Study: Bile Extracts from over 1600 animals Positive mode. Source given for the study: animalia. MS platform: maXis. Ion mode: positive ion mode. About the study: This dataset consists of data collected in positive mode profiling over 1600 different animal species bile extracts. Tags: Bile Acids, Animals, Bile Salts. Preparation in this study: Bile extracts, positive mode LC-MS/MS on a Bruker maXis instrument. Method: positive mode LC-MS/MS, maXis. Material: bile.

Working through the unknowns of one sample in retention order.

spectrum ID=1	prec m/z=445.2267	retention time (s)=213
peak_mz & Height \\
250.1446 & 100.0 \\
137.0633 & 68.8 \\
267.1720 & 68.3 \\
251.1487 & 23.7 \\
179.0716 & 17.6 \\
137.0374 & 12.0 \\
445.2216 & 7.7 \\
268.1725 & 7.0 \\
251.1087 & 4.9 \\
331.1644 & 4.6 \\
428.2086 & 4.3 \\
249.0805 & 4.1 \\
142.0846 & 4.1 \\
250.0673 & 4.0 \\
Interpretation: [M+H]+ of C24H32N2O6; best candidate, uncertain: JBIR-94, COc1cc(CCC(=O)NCCCCNC(=O)CCc2ccc(O)c(OC)c2)ccc1O.
Assigned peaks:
  142.0846: C7H12NO2+
  179.0716: C10H11O3+
  250.1446: C14H20NO3+
  251.1087: C17H15O2+
  331.1644: C18H23N2O4+
  428.2086: C24H30NO6+ (NH3 lost)
Structure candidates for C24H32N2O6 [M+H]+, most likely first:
  JBIR-94, COc1cc(CCC(=O)NCCCCNC(=O)CCc2ccc(O)c(OC)c2)ccc1O (65%)
  something else (35%)

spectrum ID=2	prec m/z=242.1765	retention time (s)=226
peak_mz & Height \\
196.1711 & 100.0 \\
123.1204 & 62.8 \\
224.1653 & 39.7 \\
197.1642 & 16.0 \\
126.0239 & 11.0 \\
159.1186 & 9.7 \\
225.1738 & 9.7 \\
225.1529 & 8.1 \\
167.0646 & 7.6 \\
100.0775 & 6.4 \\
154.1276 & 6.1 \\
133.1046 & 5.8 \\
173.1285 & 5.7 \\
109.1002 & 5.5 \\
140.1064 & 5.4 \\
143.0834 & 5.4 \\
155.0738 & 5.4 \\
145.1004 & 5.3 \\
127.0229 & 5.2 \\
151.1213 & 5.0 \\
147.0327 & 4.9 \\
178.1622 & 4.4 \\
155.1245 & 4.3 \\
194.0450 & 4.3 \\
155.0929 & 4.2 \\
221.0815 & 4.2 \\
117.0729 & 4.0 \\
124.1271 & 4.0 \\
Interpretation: Best ion formula, uncertain: C13H24NO3+.
Assigned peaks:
  109.1002: C8H13+
  140.1064: C8H14NO+
  145.1004: C11H13+ (C2H11NO3 lost)
  196.1711: C12H22NO+ (CH2O2 lost)
  224.1653: C13H22NO2+ (H2O lost)

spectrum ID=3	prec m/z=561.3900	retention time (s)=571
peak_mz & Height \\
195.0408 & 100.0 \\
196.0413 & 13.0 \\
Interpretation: Best ion formula, uncertain: C35H54NaO4+. This ion alone may not settle the call.
Assigned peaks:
  195.0408: C11H8NaO2+
